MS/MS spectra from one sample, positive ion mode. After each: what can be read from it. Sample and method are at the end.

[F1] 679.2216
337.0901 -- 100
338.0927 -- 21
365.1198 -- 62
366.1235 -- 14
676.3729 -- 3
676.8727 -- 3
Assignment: Formula candidates: C32H39O16+, score 0.30; C39H35O11+, score 0.11; C27H39N2O18+, score 0.09. Eluted at 398 s.

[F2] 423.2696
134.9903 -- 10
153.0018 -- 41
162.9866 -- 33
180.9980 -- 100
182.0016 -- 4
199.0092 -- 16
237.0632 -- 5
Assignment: Formula candidates: C23H39N2O3S+, score 0.08. Eluted at 449 s.

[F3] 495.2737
89.0639 -- 13
133.0907 -- 24
283.1817 -- 9
327.0804 -- 10 <C18H16O4P+ (C12H24 lost)>
383.1446 -- 27 <C22H24O4P+ (C8H16 lost)>
384.1440 -- 7
439.2087 -- 70 <C26H32O4P+ (C4H8 lost)>
440.2095 -- 16
493.3461 -- 50
495.2720 -- 100 <precursor>
Assignment: [M+H]+ of C30H39O4P; best candidate, uncertain: tris(4-tert-butylphenyl) phosphate, CC(C)(C)c1ccc(OP(=O)(Oc2ccc(C(C)(C)C)cc2)Oc2ccc(C(C)(C)C)cc2)cc1. Likely class: Organic phosphoric acids and derivatives. Eluted at 480 s.
Structure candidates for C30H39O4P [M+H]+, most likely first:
- tris(4-tert-butylphenyl) phosphate, CC(C)(C)c1ccc(OP(=O)(Oc2ccc(C(C)(C)C)cc2)Oc2ccc(C(C)(C)C)cc2)cc1 (0.63)
- Tris(tert-butylphenyl) phosphate, CC(C)(C)c1ccccc1OP(=O)(Oc1ccccc1C(C)(C)C)Oc1ccccc1C(C)(C)C (0.04)
- tris(3-tert-butylphenyl) phosphate, CC(C)(C)c1cccc(OP(=O)(Oc2cccc(C(C)(C)C)c2)Oc2cccc(C(C)(C)C)c2)c1 (0.03)
- other (0.30)

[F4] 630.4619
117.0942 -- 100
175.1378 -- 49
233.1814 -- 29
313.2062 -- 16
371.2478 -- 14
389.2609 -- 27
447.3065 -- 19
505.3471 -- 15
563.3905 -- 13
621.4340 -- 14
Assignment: Ion formula probably C32H65NNaO9+. This ion alone may not settle the call. Some main peaks are unassigned, so the spectrum may be mixed. Eluted at 515 s.

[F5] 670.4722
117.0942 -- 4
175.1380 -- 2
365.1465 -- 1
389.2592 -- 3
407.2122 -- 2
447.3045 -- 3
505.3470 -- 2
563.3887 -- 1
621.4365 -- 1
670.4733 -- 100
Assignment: Ion formula probably C35H70NNaO7P+. This ion alone may not settle the call. Eluted at 530 s.

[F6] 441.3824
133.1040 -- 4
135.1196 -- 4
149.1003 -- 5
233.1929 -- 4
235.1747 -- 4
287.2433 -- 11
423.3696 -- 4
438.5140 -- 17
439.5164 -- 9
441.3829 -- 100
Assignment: Precursor loses H2O to 423.3696. Eluted at 538 s.

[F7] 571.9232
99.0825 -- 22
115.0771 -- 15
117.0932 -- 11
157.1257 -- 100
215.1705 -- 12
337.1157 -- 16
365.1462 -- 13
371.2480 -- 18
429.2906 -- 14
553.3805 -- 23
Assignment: By mass alone: 115.0771 C6H11O2+, 99.0825 C6H11O+. Eluted at 539 s.

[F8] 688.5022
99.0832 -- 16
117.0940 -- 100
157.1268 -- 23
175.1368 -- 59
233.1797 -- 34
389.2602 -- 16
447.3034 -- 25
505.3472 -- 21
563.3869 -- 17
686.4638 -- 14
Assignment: Ion formula probably C37H70NO10+. This ion alone may not settle the call. Some main peaks are unassigned, so the spectrum may be mixed. Eluted at 539 s.

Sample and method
Source: Homo sapiens
MS platform: maXis
Preparation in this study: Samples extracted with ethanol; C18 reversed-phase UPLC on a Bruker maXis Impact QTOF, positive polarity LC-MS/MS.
Material: oral cavity swab
Clinical group: healthy late preterm infant
Method: C18 RP-UPLC maXis Impact positive mode
Keywords: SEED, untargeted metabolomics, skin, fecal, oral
